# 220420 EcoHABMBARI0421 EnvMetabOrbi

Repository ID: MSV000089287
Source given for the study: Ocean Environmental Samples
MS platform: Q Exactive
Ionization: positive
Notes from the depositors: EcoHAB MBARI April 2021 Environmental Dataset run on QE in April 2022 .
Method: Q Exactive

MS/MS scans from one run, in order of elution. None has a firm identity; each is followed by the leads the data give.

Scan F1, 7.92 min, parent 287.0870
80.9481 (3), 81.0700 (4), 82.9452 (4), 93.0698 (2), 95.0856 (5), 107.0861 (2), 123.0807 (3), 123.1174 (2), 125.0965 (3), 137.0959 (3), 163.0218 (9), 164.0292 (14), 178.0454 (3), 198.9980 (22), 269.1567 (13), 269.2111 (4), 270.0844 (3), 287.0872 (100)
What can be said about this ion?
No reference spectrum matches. Formula: undetermined. Small ions: 137.0959 C9H13O+, 107.0861 C8H11+, 93.0698 C7H9+, 81.0700 C6H9+.

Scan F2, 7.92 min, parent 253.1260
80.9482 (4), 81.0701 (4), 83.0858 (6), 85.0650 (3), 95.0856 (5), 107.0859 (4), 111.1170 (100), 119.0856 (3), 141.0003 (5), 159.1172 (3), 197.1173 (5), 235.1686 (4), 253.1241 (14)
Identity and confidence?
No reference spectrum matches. Ranked ion formulas (unconfirmed): C14H21O2S+, score 0.72. If C14H21O2S+: main product ions: 141.0003 C6H5O2S+, 111.1170 C8H15+, 95.0856 C7H11+, 83.0858 C6H11+.

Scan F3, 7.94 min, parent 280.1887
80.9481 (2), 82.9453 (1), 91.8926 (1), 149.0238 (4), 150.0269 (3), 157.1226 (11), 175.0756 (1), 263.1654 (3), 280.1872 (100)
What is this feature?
Ion formula C14H27NNaO3+; adduct and structure open. Another ion of the same compound would help confirm this.

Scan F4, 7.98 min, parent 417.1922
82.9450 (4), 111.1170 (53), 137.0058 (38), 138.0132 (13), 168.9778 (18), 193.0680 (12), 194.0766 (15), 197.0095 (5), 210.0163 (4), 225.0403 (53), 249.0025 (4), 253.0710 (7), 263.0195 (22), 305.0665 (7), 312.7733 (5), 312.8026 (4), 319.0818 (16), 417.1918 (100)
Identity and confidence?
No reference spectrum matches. Formula: undetermined. Small ions: 111.1170 C8H15+.

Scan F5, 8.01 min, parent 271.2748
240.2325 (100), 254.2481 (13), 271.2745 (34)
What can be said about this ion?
[M+H]+ of C16H34N2O; a weak lead is N-[3-(methylamino)propyl]dodecanamide, CCCCCCCCCCCC(=O)NCCCNC or something close to it.
Annotated peaks: 240.2325 C15H30NO+ loss of CH5N; 254.2481 C16H32NO+ loss of NH3; 271.2745 C16H35N2O+ (precursor)
Ranked candidates for C16H34N2O [M+H]+: N-[3-(methylamino)propyl]dodecanamide, CCCCCCCCCCCC(=O)NCCCNC 67%; not listed 33%

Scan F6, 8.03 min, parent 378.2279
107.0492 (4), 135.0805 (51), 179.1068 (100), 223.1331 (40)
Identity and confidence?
Likely CC(C)(c1ccc(OCCO)cc1)c1ccc(OCCOCCO)cc1 (C21H28O5, [M+NH4]+).
Annotated peaks: 135.0805 C9H11O+; 179.1068 C11H15O2+ from *C(C)(C)c1ccc(OCCO)cc1; 223.1331 C13H19O3+ from *C(C)(C)c1ccc(OCCOCCO)cc1
Ranked candidates for C21H28O5 [M+NH4]+: CC(C)(c1ccc(OCCO)cc1)c1ccc(OCCOCCO)cc1 81%; not listed 19%

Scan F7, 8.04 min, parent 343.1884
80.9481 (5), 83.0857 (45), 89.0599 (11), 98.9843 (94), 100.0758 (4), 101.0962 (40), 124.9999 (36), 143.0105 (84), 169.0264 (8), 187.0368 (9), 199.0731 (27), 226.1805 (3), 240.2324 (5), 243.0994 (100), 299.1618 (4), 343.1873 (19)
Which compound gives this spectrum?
[M+H]+ of C14H31O7P; best candidate, uncertain: bis(2-butoxyethyl) 2-hydroxyethyl phosphate, CCCCOCCOP(=O)(OCCO)OCCOCCCC. Likely class: Organic phosphoric acids and derivatives.
Annotated peaks: 83.0857 C6H11+; 89.0599 C4H9O2+; 98.9843 H4O4P+; 101.0962 C6H13O+; 124.9999 C2H6O4P+; 143.0105 C2H8O5P+; 169.0264 C4H10O5P+; 187.0368 C4H12O6P+; 199.0731 C6H16O5P+; 243.0994 C8H20O6P+; 343.1873 C14H32O7P+ (precursor)
Ranked candidates for C14H31O7P [M+H]+: bis(2-butoxyethyl) 2-hydroxyethyl phosphate, CCCCOCCOP(=O)(OCCO)OCCOCCCC 63%; CCCCOCCOCCOP(=O)(O)OCCOCCCC (in silico) 5%; not listed 32%

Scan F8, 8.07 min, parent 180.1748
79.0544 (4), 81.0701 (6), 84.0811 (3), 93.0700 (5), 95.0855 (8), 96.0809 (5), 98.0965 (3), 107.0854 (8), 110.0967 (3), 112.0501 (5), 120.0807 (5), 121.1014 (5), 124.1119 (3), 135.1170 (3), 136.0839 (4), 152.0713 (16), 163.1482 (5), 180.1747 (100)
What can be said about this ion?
C12H22N+; most likely C12H21N as [M+H]+. No structure assigned.
Annotated peaks: 79.0544 C6H7+; 81.0701 C6H9+ loss of C6H13N; 84.0811 C5H10N+ loss of C7H12; 93.0700 C7H9+ loss of C5H13N; 95.0855 C7H11+ loss of C5H11N; 96.0809 C6H10N+ loss of C6H12; 98.0965 C6H12N+ loss of C6H10; 107.0854 C8H11+ loss of C4H11N; 110.0967 C7H12N+ loss of C5H10; 121.1014 C9H13+ loss of C3H9N; 124.1119 C8H14N+ loss of C4H8; 135.1170 C10H15+ loss of C2H7N; 163.1482 C12H19+ loss of NH3; 180.1747 C12H22N+ (precursor)
Ranked candidates for C12H21N [M+H]+: rimantadine, CC(N)C12CC3CC(CC(C3)C1)C2 5%; Memantine, CC12CC3CC(C)(C1)CC(N)(C3)C2 5%; 1-[(2R)-2-tricyclo[5.2.1.02,6]decanyl]ethanamine, CC(N)C12CCCC1C1CCC2C1 4%; not listed 86%
